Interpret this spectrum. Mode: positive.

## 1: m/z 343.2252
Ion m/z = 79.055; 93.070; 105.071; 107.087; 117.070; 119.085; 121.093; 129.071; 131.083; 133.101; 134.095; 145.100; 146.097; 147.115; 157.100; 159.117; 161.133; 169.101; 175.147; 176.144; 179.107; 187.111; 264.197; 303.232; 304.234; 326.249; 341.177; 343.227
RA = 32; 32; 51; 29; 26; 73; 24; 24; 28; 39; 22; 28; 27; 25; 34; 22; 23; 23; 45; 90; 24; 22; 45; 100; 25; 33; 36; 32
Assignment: C20H32NaO3+; most likely C20H32O3 as [M+Na]+. No structure assigned. A better scan would help confirm this. Eluted at 7.3 min.

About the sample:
Source: Homo sapiens
Instrument: maXis
Study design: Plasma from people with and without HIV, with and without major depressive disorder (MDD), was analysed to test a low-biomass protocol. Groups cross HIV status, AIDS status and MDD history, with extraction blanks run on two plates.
This injection: mdd onset: After HIV; material: blood plasma; clinical group: HIV+, Current MDD
Project: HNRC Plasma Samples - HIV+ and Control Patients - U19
